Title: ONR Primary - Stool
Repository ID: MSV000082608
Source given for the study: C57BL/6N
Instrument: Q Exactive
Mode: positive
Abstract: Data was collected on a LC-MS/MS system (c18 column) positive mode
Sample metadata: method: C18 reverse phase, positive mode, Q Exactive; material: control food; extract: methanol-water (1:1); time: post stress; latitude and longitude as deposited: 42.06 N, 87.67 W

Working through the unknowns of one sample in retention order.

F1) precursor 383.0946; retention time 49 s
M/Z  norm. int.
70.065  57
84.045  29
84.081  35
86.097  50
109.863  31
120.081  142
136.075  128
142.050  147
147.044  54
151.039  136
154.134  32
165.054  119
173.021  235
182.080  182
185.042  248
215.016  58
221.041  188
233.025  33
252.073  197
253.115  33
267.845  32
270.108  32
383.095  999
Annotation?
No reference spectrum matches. Candidate ion formulas, none certain: C14H19N6O3S2+ 0.16. Precursor loses C6H10O5 to 221.041. Low-mass fragments fit 154.134 C8H16N3+, 142.050 C6H8NO3+, 120.081 C8H10N+, 86.097 C5H12N+, 84.045 C4H6NO+, 70.065 C4H8N+. Commonly read as 120.081 (phenylalanine immonium), 86.097 (leucine or isoleucine immonium), 70.065 (proline immonium), though other structures fit.

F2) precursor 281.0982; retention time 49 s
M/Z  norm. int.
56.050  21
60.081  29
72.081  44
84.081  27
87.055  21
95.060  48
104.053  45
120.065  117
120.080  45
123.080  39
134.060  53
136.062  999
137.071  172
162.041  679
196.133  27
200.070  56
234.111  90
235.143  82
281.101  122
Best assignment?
Likely 3-hydroxy-2-(7H-purin-6-ylcarbamoylamino)butanoic acid, CC(O)C(NC(=O)Nc1ncnc2nc[nH]c12)C(=O)O (C10H12N6O4, [M+H]+).
Peak assignments: 72.081 C4H10N+; 95.060 C5H7N2+; 120.065 C4H10NO3+; 136.062 C5H6N5+ protonated adenine; 137.071 C7H9N2O+; 162.041 C6H4N5O+; 281.101 C10H13N6O4+ precursor
Structure candidates for C10H12N6O4 [M+H]+, most likely first: 3-hydroxy-2-(7H-purin-6-ylcarbamoylamino)butanoic acid, CC(O)C(NC(=O)Nc1ncnc2nc[nH]c12)C(=O)O 0.70; something else 0.30

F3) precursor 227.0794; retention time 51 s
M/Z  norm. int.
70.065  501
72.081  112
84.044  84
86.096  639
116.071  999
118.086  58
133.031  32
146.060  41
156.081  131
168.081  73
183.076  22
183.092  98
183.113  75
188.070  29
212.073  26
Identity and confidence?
[M+Na]+ of C11H12N2O2; a weak lead is Tryptophan, NC(Cc1c[nH]c2ccccc12)C(=O)O or something close to it. A better scan would help confirm this.
Peak assignments: 70.065 C4H8N+; 84.044 C4H6NO+; 116.071 C5H10NO2+; 146.060 C9H8NO+ (loss of C2H4NNaO); 156.081 C11H10N+ (loss of H2NNaO2)
Structure candidates for C11H12N2O2 [M+Na]+, most likely first: Tryptophan, NC(Cc1c[nH]c2ccccc12)C(=O)O 0.47; Isotryptophan, NC(Cc1cc2ccccc2[nH]1)C(=O)O 0.03; something else 0.50

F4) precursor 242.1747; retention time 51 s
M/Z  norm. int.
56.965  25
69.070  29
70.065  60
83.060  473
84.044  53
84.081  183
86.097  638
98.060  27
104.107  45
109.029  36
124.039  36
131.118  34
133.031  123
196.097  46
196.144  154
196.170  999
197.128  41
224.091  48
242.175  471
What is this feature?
Ion C13H24NO3+, likely [M+H]+ of C13H23NO3; structure open. Likely class: Carboxylic acids and derivatives.
Peak assignments: 70.065 C4H8N+; 84.044 C4H6NO+; 84.081 C5H10N+; 86.097 C5H12N+; 104.107 C5H14NO+; 196.170 C12H22NO+ (loss of CH2O2); 242.175 C13H24NO3+ precursor

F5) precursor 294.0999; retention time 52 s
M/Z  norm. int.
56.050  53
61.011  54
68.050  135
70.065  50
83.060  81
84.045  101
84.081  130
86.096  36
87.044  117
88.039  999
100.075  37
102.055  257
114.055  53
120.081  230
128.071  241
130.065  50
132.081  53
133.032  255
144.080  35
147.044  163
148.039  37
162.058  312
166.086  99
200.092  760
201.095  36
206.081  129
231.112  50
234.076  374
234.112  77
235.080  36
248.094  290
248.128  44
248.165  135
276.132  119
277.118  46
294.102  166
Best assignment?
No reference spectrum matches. No confident formula. Precursor loses CH2O2 to 248.094, C5H8O4 to 162.058. Low-mass fragments fit 132.081 C9H10N+, 128.071 C6H10NO2+, 120.081 C8H10N+, 114.055 C5H8NO2+, 102.055 C4H8NO2+, 88.039 C3H6NO2+, 87.044 C4H7O2+, 84.081 C5H10N+, 84.045 C4H6NO+, 83.060 C4H7N2+, 70.065 C4H8N+, 68.050 C4H6N+, 56.050 C3H6N+. Commonly read as 120.081 (phenylalanine immonium), though other structures fit.

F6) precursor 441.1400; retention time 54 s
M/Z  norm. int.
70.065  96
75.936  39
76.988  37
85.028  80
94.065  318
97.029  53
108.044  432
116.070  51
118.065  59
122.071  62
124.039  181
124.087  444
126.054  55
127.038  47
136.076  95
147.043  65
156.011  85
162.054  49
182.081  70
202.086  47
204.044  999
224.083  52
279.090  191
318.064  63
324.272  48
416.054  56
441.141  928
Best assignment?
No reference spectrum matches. Candidate ion formulas, none certain: C21H21N4O7+ 0.25. Low-mass fragments fit 136.076 C8H10NO+, 124.087 C6H10N3+, 124.039 C6H6NO2+, 122.071 C6H8N3+, 118.065 C8H8N+, 116.070 C5H10NO2+, 108.044 C6H6NO+, 97.029 C5H5O2+, 94.065 C6H8N+, 85.028 C4H5O2+, 70.065 C4H8N+.

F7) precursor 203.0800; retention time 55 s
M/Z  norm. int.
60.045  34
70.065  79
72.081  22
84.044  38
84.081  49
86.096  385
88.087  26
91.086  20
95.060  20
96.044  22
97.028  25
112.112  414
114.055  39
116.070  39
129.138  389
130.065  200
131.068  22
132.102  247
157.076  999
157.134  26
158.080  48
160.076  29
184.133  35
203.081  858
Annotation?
Ion C11H11N2O2+, likely [M+H]+ of C11H10N2O2; structure open.

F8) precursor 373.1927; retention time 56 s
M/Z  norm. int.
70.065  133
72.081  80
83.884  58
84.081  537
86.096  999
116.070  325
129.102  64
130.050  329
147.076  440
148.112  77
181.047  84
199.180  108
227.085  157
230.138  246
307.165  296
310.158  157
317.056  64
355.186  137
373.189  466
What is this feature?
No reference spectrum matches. No confident formula. Low-mass fragments fit 148.112 C10H14N+, 147.076 C5H11N2O3+, 130.050 C5H8NO3+, 129.102 C6H13N2O+, 116.070 C5H10NO2+, 86.096 C5H12N+, 84.081 C5H10N+, 72.081 C4H10N+, 70.065 C4H8N+. Commonly read as 86.096 (leucine or isoleucine immonium), 84.081 (lysine or pipecolate immonium), though other structures fit.
